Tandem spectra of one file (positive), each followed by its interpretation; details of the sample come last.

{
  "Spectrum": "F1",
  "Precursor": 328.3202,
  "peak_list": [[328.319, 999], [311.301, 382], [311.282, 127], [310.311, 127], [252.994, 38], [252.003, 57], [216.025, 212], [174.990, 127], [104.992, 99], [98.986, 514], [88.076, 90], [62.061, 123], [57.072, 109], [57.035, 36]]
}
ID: Ion formula probably C20H42NO2+. Retention time: 3.3 min.

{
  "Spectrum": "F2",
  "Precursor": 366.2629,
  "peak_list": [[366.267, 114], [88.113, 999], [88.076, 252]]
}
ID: Formula candidates: C21H36NO4+ (score 0.50, explains 76%). Assuming C21H36NO4+: assigned ions: 88.113 C5H14N+, 88.076 C4H10NO+. Retention time: 3.6 min.

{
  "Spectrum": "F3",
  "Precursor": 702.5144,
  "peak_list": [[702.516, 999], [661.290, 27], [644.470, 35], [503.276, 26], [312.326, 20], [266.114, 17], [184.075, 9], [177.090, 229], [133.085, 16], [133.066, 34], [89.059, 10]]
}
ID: Formula candidates: C38H72NO10+ (score 0.34, explains 78%). Retention time: 3.7 min.

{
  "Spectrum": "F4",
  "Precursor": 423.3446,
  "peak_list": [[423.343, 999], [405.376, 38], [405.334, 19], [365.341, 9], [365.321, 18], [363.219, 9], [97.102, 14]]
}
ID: Losses from the precursor: H2O to 405.334. By mass alone: 97.102 C7H13+. Retention time: 3.7 min.

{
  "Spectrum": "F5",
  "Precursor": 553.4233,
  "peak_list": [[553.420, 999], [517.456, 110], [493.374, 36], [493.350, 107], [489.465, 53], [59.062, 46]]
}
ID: Ion formula probably C31H57N2O6+. Another ion of the same compound would help confirm this. Retention time: 3.9 min.

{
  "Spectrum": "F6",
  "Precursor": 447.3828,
  "peak_list": [[447.379, 999, "C29H51O3+ (precursor)"], [429.372, 161, "C29H49O2+"], [411.362, 97, "C29H47O+"], [387.368, 70], [373.309, 23, "C25H41O2+"], [317.282, 85, "C22H37O+"], [177.125, 16], [177.088, 95], [163.113, 30], [149.022, 15], [119.086, 13, "C9H11+"]]
}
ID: C29H51O3+; most likely C29H50O3 as [M+H]+. No structure assigned. Estimated probability 0.85. Retention time: 4.1 min.
Ranked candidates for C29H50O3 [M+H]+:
  30% Tocopherylquinone, CC1=C(C)C(=O)C(CCC(C)(O)CCCC(C)CCCC(C)CCCC(C)C)=C(C)C1=O
  14% CC1=C(C)C(=O)C2(CCC(C)CCCC(C)CCCC(C)CCCC(C)C)OC2(C)C1=O
  11% CC1=C(C)C2(O)OC(C)(CCCC(C)CCCC(C)CCCC(C)C)CCC2=C(C)C1=O
  10% CC1=C(C)C2=C(CCC(C)(CCCC(C)CCCC(C)CCCC(C)C)O2)C(C)(O)C1=O
  9% CCCCCCCCCCCCCCCCC1(C)CCC2=C(C)C(=O)C(C)=C(C)C2(O)O1
  26% something else

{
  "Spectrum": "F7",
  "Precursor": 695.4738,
  "peak_list": [[695.472, 539, "C40H63N4O6+ (precursor)"], [678.475, 56], [678.446, 201, "C40H60N3O6+"], [580.539, 245], [242.111, 50], [219.173, 999, "C15H23O+"]]
}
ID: Ion formula probably C40H63N4O6+. Estimated probability 0.67. Retention time: 4.1 min.

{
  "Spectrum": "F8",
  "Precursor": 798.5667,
  "peak_list": [[798.566, 460, "C44H81NO9P+ (precursor)"], [780.553, 512, "C44H79NO8P+"], [391.284, 999, "C24H39O4+"], [279.158, 88, "C16H23O4+"], [261.147, 49, "C16H21O3+"], [184.072, 143, "C5H15NO4P+"], [167.033, 65, "C8H7O4+"], [149.022, 237, "C8H5O3+"]]
}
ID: C44H81NO9P+; most likely C44H80NO9P as [M+H]+. No structure assigned. Likely class: Glycerophospholipids. Estimated probability 0.88. Retention time: 4.1 min.

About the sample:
Preparation in this study: Serum lipid extraction.
Study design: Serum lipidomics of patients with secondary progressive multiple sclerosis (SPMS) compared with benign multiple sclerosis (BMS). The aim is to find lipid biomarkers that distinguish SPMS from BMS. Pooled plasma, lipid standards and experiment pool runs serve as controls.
Sample: method: LC-QTOF positive mode; run type: pooled QC
Dataset: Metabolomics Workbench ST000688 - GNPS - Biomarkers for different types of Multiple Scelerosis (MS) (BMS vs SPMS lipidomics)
